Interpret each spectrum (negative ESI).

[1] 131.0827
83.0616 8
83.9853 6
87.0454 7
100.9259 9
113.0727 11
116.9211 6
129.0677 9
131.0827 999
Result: Composition C5H11N2O2-; not identified further. Possibly formed in the source. Eluted at 8.7 min. Energy setting: 57.

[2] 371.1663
131.0826 999 C5H11N2O2-
174.0884 630 C6H12N3O3-
Result: Best ion formula, uncertain: C12H24N6NaO6-. Another ion of the same compound would help confirm this. Estimated probability 0.87. Eluted at 8.8 min. Energy setting: 57.

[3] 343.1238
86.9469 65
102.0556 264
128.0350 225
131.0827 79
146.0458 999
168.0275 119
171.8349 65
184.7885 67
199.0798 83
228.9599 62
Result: No confident match or formula. Eluted at 8.7 min. Energy setting: 57.

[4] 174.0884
131.0827 999 C5H11N2O2- loss of HNCO
Result: Likely Citrulline, NC(=O)NCCCC(N)C(=O)O (C6H13N3O3, [M-H]-). Class: Carboxylic acids and derivatives. Estimated probability 0.88. Eluted at 8.8 min. Energy setting: 57.
Ranked candidates for C6H13N3O3 [M-H]-: Citrulline, NC(=O)NCCCC(N)C(=O)O, p=0.88; other, p=0.12

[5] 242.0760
131.0826 999 C5H11N2O2- from *NCCCC(N)C(=O)O
174.0885 466 C6H12N3O3- loss of CHNaO2
Result: Likely Citrulline, NC(=O)NCCCC(N)C(=O)O (C6H13N3O3, [M-H+HCOONa]-). Class: Carboxylic acids and derivatives. Another ion of the same compound would help confirm this. Estimated probability 0.82. Eluted at 8.8 min. Energy setting: 57.

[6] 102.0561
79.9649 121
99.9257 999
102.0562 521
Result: Composition C4H8NO2-; not identified further. This scan alone may not settle the call. The spectrum may be mixed. Eluted at 8.7 min. Energy setting: 57.

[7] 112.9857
68.9958 999 CF3- loss of CO2
Result: Likely Trifluoroacetic acid, O=C(O)C(F)(F)F (C2HF3O2, [M-H]-). Class: Carboxylic acids and derivatives. Estimated probability 0.76. Eluted at 8.9 min. Energy setting: 57.
Ranked candidates for C2HF3O2 [M-H]-: Trifluoroacetic acid, O=C(O)C(F)(F)F, p=0.76; 2,2-difluoro-2-hydroxyacetyl fluoride, O=C(F)C(O)(F)F, p=0.03; other, p=0.21

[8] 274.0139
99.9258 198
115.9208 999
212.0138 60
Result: Reads as inorganic or metal-containing ion. Estimated probability 0.80. Eluted at 8.8 min. Energy setting: 57.

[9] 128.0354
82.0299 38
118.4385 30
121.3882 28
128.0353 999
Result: Composition C5H6NO3-; not identified further. This scan alone may not settle the call. Eluted at 9.0 min. Energy setting: 57.

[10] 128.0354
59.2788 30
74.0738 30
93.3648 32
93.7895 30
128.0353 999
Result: Composition C5H6NO3-; not identified further. Another ion of the same compound would help confirm this. Eluted at 8.7 min. Energy setting: 57.

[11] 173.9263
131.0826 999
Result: Reads as metal adduct ion. This scan alone may not settle the call. Estimated probability 0.84. The spectrum may be mixed. Eluted at 8.8 min. Energy setting: 57.

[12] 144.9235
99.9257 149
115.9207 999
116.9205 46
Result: Reads as inorganic or metal-containing ion. Estimated probability 0.80. Eluted at 8.9 min. Energy setting: 57.

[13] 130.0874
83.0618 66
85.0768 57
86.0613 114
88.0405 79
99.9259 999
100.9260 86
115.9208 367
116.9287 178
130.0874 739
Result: Best ion formula, uncertain: C6H12NO2-. This scan alone may not settle the call. Much of the strong signal is not assigned to this ion. The spectrum may be mixed. Eluted at 8.8 min. Energy setting: 57.

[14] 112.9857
68.9958 999 CF3- loss of CO2
Result: Likely Trifluoroacetic acid, O=C(O)C(F)(F)F (C2HF3O2, [M-H]-). Class: Carboxylic acids and derivatives. This scan alone may not settle the call. Estimated probability 0.72. Eluted at 9.0 min. Energy setting: 57.
Ranked candidates for C2HF3O2 [M-H]-: Trifluoroacetic acid, O=C(O)C(F)(F)F, p=0.72; other, p=0.28

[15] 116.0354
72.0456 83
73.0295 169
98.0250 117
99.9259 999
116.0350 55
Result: Composition C4H6NO3-; not identified further. Much of the strong signal is not assigned to this ion. The spectrum may be mixed. Eluted at 9.0 min. Energy setting: 57.

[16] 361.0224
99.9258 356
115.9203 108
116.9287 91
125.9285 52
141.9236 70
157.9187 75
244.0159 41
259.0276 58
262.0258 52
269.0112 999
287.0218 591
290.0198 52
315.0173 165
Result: Reads as metal adduct ion. Estimated probability 0.54. Eluted at 8.8 min. Energy setting: 57.

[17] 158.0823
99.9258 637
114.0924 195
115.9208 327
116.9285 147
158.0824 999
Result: Reads as inorganic or metal-containing ion. Estimated probability 0.80. Eluted at 8.8 min. Energy setting: 57.

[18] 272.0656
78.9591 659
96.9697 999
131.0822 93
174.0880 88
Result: Ranked ion formulas (unconfirmed): C6H15N3O7P-, score 0.14. Eluted at 8.8 min. Energy setting: 57.

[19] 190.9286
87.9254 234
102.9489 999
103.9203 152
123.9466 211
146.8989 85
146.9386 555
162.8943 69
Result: Reads as inorganic or metal-containing ion. Estimated probability 0.80. Eluted at 9.0 min. Energy setting: 57.

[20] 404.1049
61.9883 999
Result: Best ion formula, uncertain: C12H22NO14-. Estimated probability 0.70. Eluted at 8.9 min. Energy setting: 57.

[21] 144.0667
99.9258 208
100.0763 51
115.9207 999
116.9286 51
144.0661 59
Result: Best ion formula, uncertain: C6H10NO3-. This scan alone may not settle the call. Much of the strong signal is not assigned to this ion. Eluted at 8.9 min. Energy setting: 57.

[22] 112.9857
68.9958 999 CF3- loss of CO2
112.9857 48 precursor
Result: Likely Trifluoroacetic acid, O=C(O)C(F)(F)F (C2HF3O2, [M-H]-). Class: Carboxylic acids and derivatives. This scan alone may not settle the call. Estimated probability 0.72. Eluted at 8.8 min. Energy setting: 57.
Ranked candidates for C2HF3O2 [M-H]-: Trifluoroacetic acid, O=C(O)C(F)(F)F, p=0.72; other, p=0.28

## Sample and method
Study organism: Eggerthella lenta
Acquired on: Thermo Q Exactive HF hybrid Orbitrap
Sample metadata: chromatography: HILIC; ACQUITY UPLC BEH Amide (150 x 2.1mm,1.7um); material: Bacterial culture supernatant; time point: TP3; strain: c; arg group: R
Data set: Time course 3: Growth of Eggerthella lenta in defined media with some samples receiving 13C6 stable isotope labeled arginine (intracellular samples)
